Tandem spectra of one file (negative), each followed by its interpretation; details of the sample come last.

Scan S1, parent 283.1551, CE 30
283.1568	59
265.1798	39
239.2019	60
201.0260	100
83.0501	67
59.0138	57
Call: The ion is C15H23O5-. This scan alone may not settle the call. The spectrum may be mixed. Elutes at 1.2 min.

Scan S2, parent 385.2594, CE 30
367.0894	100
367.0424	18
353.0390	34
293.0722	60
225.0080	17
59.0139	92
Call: The ion is C21H37O6-. This scan alone may not settle the call. The spectrum may be mixed. Elutes at 1.2 min.

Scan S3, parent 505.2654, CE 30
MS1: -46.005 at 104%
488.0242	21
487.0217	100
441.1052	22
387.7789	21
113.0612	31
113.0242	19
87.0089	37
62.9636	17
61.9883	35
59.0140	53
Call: Unassigned. Elutes at 1.2 min.

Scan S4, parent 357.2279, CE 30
339.9781	21
143.0711	48	C7H11O3-
113.0606	23	C6H9O2-
97.9622	20
87.0090	58	C3H3O3-
65.0429	26
59.0140	100	C2H3O2-
Call: Best ion formula, uncertain: C19H33O6-. (p = 0.64) The spectrum may be mixed. Elutes at 1.2 min.

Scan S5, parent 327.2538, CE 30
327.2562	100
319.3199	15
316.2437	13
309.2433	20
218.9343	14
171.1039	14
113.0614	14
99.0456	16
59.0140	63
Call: Neutral losses: H2O to 309.2433. Ranked ion formulas (unconfirmed): C19H35O4-, score 0.93. Under C19H35O4-: peaks explained: 309.2433 C19H33O3-, 113.0614 C6H9O2-, 99.0456 C5H7O2-, 59.0140 C2H3O2-. The spectrum may be mixed. Elutes at 1.2 min.

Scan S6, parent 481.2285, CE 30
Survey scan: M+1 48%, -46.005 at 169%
262.3256	75
133.9181	53
113.0613	67	C6H9O2-
87.0087	100	C3H3O3-
61.9884	58
59.0138	81	C2H3O2-
Call: Best ion formula, uncertain: C21H37O12-. Another ion of the same compound would help confirm this. (p = 0.66). Elutes at 1.2 min.

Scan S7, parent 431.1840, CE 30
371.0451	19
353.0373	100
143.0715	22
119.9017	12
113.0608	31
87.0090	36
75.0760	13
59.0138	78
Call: Unknown. The spectrum may be mixed. Elutes at 1.2 min.

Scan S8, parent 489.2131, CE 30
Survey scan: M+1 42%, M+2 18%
462.5329	8
293.2155	9
149.0606	96	C9H9O2-
103.0406	11	C4H7O3-
99.0464	9
97.0664	10	C6H9O-
87.0088	16	C3H3O3-
75.0085	38	C2H3O3-
59.0138	100	C2H3O2-
57.0346	9	C3H5O-
Call: Best ion formula, uncertain: C26H33O9-. This scan alone may not settle the call. (p = 0.78). Elutes at 1.2 min.

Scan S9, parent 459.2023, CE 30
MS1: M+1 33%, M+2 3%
249.1498	5	C15H21O3-
237.1774	8
237.1494	100	C14H21O3-
193.1593	9	C13H21O-
87.0092	7	C3H3O3-
72.9935	5	C2HO3-
64.0825	4
59.0137	33	C2H3O2-
Call: Best ion formula, uncertain: C25H31O8-. This scan alone may not settle the call. (p = 0.88). Elutes at 1.2 min.

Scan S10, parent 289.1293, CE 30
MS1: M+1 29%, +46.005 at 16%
289.1295	42	C13H21O7- precursor
116.0481	19
113.0610	17	C6H9O2-
97.0658	22	C6H9O-
87.0087	16	C3H3O3-
71.0142	14	C3H3O2-
68.0948	14
59.0138	100	C2H3O2-
57.9802	11
Call: Best ion formula, uncertain: C13H21O7-. (p = 0.80). Elutes at 1.2 min.

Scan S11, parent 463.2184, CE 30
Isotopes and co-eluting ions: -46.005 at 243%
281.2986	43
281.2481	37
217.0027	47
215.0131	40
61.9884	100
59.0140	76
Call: The ion is C21H35O11-. Another ion of the same compound would help confirm this. Some main peaks are unassigned, so the spectrum may be mixed. Elutes at 1.3 min.

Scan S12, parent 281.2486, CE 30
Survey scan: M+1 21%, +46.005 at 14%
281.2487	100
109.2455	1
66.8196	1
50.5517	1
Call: The ion is C18H33O2-. This scan alone may not settle the call. Elutes at 1.2 min.

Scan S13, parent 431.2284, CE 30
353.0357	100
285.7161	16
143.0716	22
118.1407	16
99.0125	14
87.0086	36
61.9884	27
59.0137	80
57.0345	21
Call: The ion is C21H35O9-. This scan alone may not settle the call. Some main peaks are unassigned, so the spectrum may be mixed. The spectrum may be mixed. Elutes at 1.2 min.

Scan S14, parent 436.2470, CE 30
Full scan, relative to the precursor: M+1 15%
436.2473	100	C20H39NO7P- precursor
362.2102	4	C17H33NO5P- (loss of C3H6O2)
287.9754	3
286.9720	2
197.2234	2
171.0065	11	C3H8O6P-
152.9954	15	C3H6O5P-
78.9587	10	O3P-
61.9883	8
Call: Best ion formula, uncertain: C20H39NO7P-. (p = 0.73). Elutes at 1.2 min.

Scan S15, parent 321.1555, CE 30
318.2340	17
221.1553	71
113.0611	25	C6H9O2-
99.0088	100	C4H3O3-
97.0654	23	C6H9O-
61.9883	20
59.0139	70	C2H3O2-
Call: Best ion formula, uncertain: C14H25O8-. This scan alone may not settle the call. (p = 0.90) The spectrum may be mixed. Elutes at 1.2 min.

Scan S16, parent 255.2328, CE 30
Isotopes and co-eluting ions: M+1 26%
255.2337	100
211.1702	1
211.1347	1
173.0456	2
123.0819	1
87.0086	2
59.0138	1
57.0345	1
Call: C16H31O2-; most likely C16H32O2 as [M-H]-. No structure assigned. Elutes at 1.2 min.

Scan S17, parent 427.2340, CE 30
411.0217	17
409.4063	10
367.0878	55
340.0291	10
205.1600	81	C14H21O-
143.0721	10	C7H11O3-
59.0139	100	C2H3O2-
Call: The ion is C22H35O8-. This scan alone may not settle the call. (p = 0.95) The spectrum may be mixed. Elutes at 1.2 min.

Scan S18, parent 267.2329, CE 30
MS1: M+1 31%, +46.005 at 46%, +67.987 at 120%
267.2329	100	C17H31O2- precursor
97.0655	3	C6H9O-
53.0741	3
Call: A weak lead: FA 17:1, C17H32O2, [M-H]-. This scan alone may not settle the call. (p = 0.53). Elutes at 1.2 min.

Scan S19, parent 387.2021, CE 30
387.2048	43	C19H31O8- precursor
206.2094	14
167.9327	14
141.0170	54
87.0087	25	C3H3O3-
59.0138	100	C2H3O2-
Call: Best ion formula, uncertain: C19H31O8-. (p = 0.90) The spectrum may be mixed. Elutes at 1.3 min.

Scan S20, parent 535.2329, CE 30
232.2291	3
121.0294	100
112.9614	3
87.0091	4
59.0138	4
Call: Ranked ion formulas (unconfirmed): C31H35O8-, score 0.84. The first would be C31H36O8 as [M-H]-. Under C31H35O8-: fragment formulas: 121.0294 C7H5O2-, 59.0138 C2H3O2-. The spectrum may be mixed. Elutes at 1.2 min.

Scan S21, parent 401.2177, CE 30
82.7883	18
59.0138	100	C2H3O2-
56.3227	18
Call: The ion is C20H33O8-. This scan alone may not settle the call. (p = 0.98) The spectrum may be mixed. Elutes at 1.3 min.

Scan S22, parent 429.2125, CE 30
192.8517	30
149.0605	70	C9H9O2-
104.8883	36
59.0140	100	C2H3O2-
Call: Best ion formula, uncertain: C21H33O9-. (p = 0.62) The spectrum may be mixed. Elutes at 1.3 min.

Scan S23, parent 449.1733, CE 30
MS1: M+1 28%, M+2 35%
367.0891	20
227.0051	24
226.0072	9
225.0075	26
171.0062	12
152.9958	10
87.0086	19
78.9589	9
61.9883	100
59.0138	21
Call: Best ion formula, uncertain: C24H30ClO6-. Another ion of the same compound would help confirm this. Some main peaks are unassigned, so the spectrum may be mixed. Elutes at 1.3 min.

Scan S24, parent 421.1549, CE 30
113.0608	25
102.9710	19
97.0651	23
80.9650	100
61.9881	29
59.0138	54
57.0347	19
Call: Ranked ion formulas (unconfirmed): C19H25N4O5S-, score 0.67. Under C19H25N4O5S-: peaks explained: 113.0608 C6H9O2-, 97.0651 C6H9O-, 80.9650 HO3S-, 59.0138 C2H3O2-, 57.0347 C3H5O-. The spectrum may be mixed. Elutes at 1.2 min.

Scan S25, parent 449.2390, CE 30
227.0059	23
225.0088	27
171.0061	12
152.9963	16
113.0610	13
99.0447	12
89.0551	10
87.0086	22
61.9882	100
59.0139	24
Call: The ion is C21H37O10-. Another ion of the same compound would help confirm this. Some main peaks are unassigned, so the spectrum may be mixed. The spectrum may be mixed. Elutes at 1.2 min.

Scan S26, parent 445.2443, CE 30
427.0567	12
385.1781	27
355.1682	38
353.0356	5
284.9749	3
59.0138	100	C2H3O2-
Call: Best ion formula, uncertain: C22H37O9-. Another ion of the same compound would help confirm this. (p = 0.75) The spectrum may be mixed. Elutes at 1.2 min.

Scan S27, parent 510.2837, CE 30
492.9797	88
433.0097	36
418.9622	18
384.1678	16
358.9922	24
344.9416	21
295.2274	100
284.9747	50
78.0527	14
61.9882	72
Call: Best ion formula, uncertain: C23H45NO9P-. Another ion of the same compound would help confirm this. Some main peaks are unassigned, so the spectrum may be mixed. The spectrum may be mixed. Elutes at 1.2 min.

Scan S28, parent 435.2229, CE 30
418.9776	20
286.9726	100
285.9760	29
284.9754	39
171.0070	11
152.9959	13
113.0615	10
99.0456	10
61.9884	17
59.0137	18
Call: Best ion formula, uncertain: C20H35O10-. This scan alone may not settle the call. Some main peaks are unassigned, so the spectrum may be mixed. The spectrum may be mixed. Elutes at 1.2 min.

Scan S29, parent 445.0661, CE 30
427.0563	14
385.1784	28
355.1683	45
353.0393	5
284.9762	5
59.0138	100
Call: No confident match or formula. The spectrum may be mixed. Elutes at 1.3 min.

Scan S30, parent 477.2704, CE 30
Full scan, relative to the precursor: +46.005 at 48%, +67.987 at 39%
338.7963	15
217.2313	15
200.7683	15
113.0607	17	C6H9O2-
99.0446	20	C5H7O2-
97.0661	23	C6H9O-
87.0090	22	C3H3O3-
61.9882	77
59.0139	100	C2H3O2-
57.0346	17	C3H5O-
Call: Best ion formula, uncertain: C23H41O10-. Another ion of the same compound would help confirm this. (p = 0.81). Elutes at 1.2 min.

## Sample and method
Sample origin: Caenorhabditis elegans
Instrument: Thermo Orbitrap ID-X Tribrid
Method: negative mode lipidomics, C18
Medium: NGM plates with OP50, 51 mM NaCl
Genotype: wild type
Time: day 1 adult
Material: whole worms (day 1 adults)
This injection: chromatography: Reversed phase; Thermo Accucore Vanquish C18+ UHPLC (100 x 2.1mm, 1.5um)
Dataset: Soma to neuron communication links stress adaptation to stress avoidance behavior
